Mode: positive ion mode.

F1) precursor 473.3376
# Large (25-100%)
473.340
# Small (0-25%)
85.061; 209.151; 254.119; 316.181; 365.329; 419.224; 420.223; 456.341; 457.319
Tentative composition C31H46NaO2+. This ion alone may not settle the call. Eluted at 2.6 min.

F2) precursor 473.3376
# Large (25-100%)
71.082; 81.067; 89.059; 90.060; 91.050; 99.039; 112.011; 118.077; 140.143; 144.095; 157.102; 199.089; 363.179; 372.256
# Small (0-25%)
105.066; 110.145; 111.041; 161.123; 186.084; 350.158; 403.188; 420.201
Tentative composition C31H46NaO2+. This ion alone may not settle the call. Some main peaks are unassigned, so the spectrum may be mixed. Eluted at 2.6 min.

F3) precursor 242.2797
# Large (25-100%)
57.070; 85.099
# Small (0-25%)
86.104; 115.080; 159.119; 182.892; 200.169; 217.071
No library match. No confident formula. Eluted at 2.6 min.

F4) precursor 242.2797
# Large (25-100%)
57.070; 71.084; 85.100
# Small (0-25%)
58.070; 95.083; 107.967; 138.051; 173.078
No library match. No confident formula. Eluted at 2.6 min.

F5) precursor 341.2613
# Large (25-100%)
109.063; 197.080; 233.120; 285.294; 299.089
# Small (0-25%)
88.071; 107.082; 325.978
The ion is C18H38NaO4+. This ion alone may not settle the call. Some main peaks are unassigned, so the spectrum may be mixed. Eluted at 2.7 min.

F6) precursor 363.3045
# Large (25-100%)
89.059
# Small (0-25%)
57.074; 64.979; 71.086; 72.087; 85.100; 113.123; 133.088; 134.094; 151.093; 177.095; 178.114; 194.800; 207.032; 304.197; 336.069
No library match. No confident formula. Low-mass fragments fit 89.059 C4H9O2+, 85.100 C6H13+. Eluted at 2.7 min.

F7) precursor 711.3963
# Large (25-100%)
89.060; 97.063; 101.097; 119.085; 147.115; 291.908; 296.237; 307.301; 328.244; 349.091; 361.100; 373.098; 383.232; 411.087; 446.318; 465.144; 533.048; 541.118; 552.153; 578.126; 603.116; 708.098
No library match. No confident formula. Low-mass fragments fit 119.085 C9H11+, 89.060 C4H9O2+. Eluted at 2.7 min.

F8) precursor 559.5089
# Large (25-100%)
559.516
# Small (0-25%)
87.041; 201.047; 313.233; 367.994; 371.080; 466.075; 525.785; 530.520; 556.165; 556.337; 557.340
The ion is C34H68N2NaO2+. This ion alone may not settle the call. Eluted at 2.7 min.

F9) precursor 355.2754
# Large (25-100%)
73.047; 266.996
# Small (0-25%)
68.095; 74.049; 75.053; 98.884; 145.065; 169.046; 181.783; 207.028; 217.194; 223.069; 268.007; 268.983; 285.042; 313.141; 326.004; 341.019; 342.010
Reads as siloxane background ion. A better scan would help confirm this. Eluted at 2.7 min.

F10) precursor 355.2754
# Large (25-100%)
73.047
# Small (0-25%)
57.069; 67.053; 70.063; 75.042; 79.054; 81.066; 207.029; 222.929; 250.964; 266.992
Reads as siloxane background ion. Eluted at 2.7 min.

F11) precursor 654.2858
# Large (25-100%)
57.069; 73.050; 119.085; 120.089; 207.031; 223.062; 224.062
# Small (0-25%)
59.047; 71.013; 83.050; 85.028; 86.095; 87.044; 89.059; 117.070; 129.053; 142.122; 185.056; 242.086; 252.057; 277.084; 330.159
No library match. No confident formula. Low-mass fragments fit 117.070 C9H9+, 89.059 C4H9O2+, 87.044 C4H7O2+, 86.095 C5H12N+, 71.013 C3H3O2+, 57.069 C4H9+. Eluted at 2.7 min.

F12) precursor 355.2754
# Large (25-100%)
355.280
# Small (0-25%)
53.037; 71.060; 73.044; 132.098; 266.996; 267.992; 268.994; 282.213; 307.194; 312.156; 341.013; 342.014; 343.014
Reads as siloxane background ion. A better scan would help confirm this. Eluted at 2.8 min.

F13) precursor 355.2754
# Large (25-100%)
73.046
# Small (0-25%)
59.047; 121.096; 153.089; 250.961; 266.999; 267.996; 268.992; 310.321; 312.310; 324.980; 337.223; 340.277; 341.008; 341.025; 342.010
Reads as siloxane background ion. A better scan would help confirm this. Eluted at 2.8 min.

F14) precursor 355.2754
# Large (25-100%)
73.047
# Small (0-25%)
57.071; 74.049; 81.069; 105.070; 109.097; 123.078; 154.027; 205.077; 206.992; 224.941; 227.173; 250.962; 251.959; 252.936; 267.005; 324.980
Reads as siloxane background ion. A better scan would help confirm this. Eluted at 2.8 min.

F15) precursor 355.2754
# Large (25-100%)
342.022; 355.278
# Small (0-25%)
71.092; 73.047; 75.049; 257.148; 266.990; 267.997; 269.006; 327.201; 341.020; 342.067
Reads as siloxane background ion. A better scan would help confirm this. Eluted at 2.8 min.

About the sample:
Organism: Antarctic bacteria
MS platform: Agilent QTOF
Study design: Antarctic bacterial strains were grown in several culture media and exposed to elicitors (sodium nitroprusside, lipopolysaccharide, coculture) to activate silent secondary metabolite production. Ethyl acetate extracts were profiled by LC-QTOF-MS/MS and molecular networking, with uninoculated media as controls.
Run details: treatment: sodium nitroprusside (SNP); medium: ISP2
Data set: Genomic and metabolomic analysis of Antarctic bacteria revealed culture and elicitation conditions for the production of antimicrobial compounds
Tags: Metabolome, Antarctic, Bacteria
